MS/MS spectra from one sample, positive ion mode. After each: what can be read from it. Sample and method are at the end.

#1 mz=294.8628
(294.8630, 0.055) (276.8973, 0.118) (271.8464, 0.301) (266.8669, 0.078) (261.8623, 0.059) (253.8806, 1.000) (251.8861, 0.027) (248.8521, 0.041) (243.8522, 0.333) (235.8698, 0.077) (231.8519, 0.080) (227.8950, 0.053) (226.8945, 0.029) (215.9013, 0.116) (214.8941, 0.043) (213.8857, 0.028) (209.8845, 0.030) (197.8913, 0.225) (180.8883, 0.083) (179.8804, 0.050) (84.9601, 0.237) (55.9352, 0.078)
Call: Likely inorganic or metal-containing ion. It comes off at 14.0 min.

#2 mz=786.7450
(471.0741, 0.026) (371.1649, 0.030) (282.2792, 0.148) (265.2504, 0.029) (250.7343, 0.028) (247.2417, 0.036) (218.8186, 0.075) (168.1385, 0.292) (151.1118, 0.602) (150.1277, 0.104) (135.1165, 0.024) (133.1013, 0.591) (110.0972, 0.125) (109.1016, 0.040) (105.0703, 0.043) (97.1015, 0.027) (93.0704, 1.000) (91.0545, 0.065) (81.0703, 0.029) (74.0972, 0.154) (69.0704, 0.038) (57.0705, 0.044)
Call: Small ions: 168.1385 C10H18NO+, 151.1118 C10H15O+, 150.1277 C10H16N+, 133.1013 C10H13+, 93.0704 C7H9+, 91.0545 C7H7+. It comes off at 13.7 min.

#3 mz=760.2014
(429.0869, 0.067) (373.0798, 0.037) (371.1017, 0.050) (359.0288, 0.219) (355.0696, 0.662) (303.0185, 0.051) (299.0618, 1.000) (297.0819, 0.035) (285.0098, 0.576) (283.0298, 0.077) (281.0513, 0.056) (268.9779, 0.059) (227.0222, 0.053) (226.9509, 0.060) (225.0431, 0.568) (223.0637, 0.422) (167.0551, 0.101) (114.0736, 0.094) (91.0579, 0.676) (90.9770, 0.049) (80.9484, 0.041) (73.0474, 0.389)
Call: Likely siloxane background ion. It comes off at 13.4 min.

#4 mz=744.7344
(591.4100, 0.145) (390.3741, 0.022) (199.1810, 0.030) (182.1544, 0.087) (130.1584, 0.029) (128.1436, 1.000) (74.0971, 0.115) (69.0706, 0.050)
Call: Ranked ion formulas (unconfirmed): C48H94N3O2+, score 0.68. Assuming C48H94N3O2+: main product ions: 182.1544 C11H20NO+, 128.1436 C8H18N+, 74.0971 C4H12N+, 69.0706 C5H9+. It comes off at 13.5 min.

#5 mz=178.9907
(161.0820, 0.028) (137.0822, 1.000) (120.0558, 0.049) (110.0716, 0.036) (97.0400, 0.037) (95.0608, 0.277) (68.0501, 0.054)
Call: Likely inorganic or metal-containing ion. A better scan would help confirm this. It comes off at 14.0 min.

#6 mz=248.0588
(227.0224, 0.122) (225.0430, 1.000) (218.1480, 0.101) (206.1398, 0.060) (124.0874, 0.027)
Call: Likely siloxane background ion. It comes off at 14.8 min.

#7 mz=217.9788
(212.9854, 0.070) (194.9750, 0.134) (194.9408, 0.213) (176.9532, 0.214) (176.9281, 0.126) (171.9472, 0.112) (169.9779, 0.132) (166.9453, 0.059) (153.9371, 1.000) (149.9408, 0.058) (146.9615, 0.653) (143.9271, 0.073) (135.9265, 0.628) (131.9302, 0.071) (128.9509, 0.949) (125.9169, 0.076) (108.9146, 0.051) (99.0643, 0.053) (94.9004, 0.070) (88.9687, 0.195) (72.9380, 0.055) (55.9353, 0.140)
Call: Likely inorganic or metal-containing ion. It comes off at 14.0 min.

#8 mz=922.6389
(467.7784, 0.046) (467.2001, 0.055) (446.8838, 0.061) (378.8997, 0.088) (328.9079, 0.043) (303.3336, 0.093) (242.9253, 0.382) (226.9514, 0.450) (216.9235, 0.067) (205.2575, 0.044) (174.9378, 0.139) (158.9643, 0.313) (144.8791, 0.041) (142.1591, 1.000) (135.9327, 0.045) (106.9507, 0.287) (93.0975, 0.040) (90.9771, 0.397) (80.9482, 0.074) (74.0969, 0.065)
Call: Small ions: 142.1591 C9H20N+, 74.0969 C4H12N+. It comes off at 13.9 min.

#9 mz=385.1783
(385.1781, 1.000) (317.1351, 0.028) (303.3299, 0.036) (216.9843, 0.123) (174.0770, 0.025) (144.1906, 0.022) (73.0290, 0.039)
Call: Small ions: 174.0770 C7H12NO4+, 73.0290 C3H5O2+. It comes off at 13.9 min.

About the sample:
Source given for the study: environmental samples
Instrument: Q Exactive HF
Study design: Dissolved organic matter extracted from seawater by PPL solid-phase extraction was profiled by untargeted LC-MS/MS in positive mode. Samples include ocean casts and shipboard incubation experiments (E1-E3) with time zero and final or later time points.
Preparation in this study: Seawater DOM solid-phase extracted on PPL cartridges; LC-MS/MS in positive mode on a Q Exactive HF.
Material: seawater dissolved organic matter
Extract: PPL solid-phase extraction
Setting: incubation experiment E3
Method: LC-MS/MS positive mode, Q Exactive HF
Data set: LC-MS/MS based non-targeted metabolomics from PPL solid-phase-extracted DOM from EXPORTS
